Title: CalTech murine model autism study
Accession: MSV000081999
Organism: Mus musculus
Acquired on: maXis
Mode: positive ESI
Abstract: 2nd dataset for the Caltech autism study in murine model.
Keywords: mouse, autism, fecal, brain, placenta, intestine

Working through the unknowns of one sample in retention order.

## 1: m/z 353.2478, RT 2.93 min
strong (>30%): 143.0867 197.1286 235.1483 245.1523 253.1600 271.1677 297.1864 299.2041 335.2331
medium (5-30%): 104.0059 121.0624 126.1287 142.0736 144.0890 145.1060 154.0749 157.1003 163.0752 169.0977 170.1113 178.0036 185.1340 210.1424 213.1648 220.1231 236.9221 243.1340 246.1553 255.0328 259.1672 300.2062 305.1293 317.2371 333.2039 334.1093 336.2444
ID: Neutral losses: C4H8 to 297.1864. Low-mass fragments fit 126.1287 C8H16N+.

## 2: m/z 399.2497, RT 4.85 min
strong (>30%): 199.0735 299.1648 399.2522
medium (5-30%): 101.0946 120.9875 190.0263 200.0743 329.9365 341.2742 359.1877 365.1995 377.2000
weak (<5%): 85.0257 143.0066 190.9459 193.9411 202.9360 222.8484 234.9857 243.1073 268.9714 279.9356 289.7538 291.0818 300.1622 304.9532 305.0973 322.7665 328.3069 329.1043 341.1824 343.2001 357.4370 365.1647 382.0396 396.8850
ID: Ion formula probably C18H40O7P+.

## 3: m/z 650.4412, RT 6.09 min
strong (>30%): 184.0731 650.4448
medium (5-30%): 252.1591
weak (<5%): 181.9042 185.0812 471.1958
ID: A weak lead: PC 25:1;O, C33H64NO9P, [M+H]+. This scan alone may not settle the call. (p = 0.69)

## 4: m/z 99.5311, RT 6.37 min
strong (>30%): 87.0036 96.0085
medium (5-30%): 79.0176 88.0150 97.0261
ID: Not annotated.

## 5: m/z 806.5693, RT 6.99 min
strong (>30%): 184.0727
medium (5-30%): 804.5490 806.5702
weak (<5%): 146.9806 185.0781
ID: Likely formula C46H80NO8P ([M+H]+, ion C46H81NO8P+). Class: Glycerophospholipids. (p = 0.98)

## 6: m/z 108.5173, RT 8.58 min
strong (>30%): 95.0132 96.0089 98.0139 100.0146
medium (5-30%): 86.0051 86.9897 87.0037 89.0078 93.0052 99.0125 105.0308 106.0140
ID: Unassigned.

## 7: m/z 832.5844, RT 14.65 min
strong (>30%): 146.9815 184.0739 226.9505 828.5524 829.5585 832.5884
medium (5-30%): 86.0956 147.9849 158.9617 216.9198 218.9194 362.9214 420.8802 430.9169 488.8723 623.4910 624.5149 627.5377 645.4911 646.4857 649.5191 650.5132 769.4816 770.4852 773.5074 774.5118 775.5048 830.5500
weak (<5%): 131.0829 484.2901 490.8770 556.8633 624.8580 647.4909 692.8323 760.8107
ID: Neutral losses: C3H9N to 773.5074. Ion formula probably C46H84NNaO8P+.

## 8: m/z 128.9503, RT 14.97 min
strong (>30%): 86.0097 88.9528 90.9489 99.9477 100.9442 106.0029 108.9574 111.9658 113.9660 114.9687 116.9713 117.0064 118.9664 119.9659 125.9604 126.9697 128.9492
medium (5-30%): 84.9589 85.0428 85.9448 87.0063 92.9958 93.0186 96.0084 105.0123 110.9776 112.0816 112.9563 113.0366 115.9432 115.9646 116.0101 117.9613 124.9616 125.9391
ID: Ion formula probably C2H3Cl2O2+. Some main peaks are unassigned, so the spectrum may be mixed.
